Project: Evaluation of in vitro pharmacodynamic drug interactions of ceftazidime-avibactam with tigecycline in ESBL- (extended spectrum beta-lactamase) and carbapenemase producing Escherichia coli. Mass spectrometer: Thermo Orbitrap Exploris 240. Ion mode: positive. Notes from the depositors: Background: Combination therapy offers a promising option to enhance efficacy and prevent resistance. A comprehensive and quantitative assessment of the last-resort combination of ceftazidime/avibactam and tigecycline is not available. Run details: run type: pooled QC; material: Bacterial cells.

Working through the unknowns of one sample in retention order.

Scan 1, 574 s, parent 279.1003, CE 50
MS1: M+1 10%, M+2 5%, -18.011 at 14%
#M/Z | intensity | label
56.049 | 1.00 | C3H6N+
61.011 | 0.19 | C2H5S+
63.006 | 0.48 | 
81.045 | 0.08 | C4H5N2+
84.044 | 0.24 | C4H6NO+
104.053 | 0.09 | C4H10NS+
106.048 | 0.45 | 
130.050 | 0.07 | C5H8NO3+
148.061 | 0.10 | C5H10NO4+
148.087 | 0.11 | 
Call: Tentatively Met-Glu, CSCCC(N)C(=O)NC(CCC(=O)O)C(=O)O or a related isomer (C10H18N2O5S, [M+H]+). Likely class: Carboxylic acids and derivatives. Estimated probability 0.52.
Candidates for C10H18N2O5S [M+H]+, with the chance of each: Met-Glu, CSCCC(N)C(=O)NC(CCC(=O)O)C(=O)O, p=52%; something else, p=48%

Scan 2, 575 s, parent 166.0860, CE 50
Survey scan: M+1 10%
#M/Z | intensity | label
56.049 | 0.24 | C3H6N+
74.024 | 0.45 | C2H4NO2+ (C7H8 lost)
75.026 | 0.06 | 
79.054 | 0.03 | 
93.070 | 0.03 | 
102.055 | 0.07 | C4H8NO2+ (C5H4 lost)
103.054 | 0.17 | C8H7+ (CH5NO2 lost)
107.049 | 0.03 | 
120.081 | 1.00 | C8H10N+ (CH2O2 lost)
149.027 | 0.04 | 
Call: Composition C9H12NO2+; not identified further. Likely class: Carboxylic acids and derivatives. A better scan would help confirm this. Estimated probability 0.98.

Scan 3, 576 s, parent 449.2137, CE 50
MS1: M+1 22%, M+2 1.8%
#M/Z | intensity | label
70.065 | 1.00 | C4H8N+
71.069 | 0.24 | 
84.044 | 0.27 | C4H6NO+
84.080 | 0.18 | C5H10N+
96.081 | 0.16 | C6H10N+
112.087 | 0.22 | C5H10N3+
136.076 | 0.29 | C8H10NO+
199.849 | 0.13 | 
286.151 | 0.19 | C11H20N5O4+
287.154 | 0.36 | 
Call: Best ion formula, uncertain: C20H29N6O6+. Estimated probability 0.50.
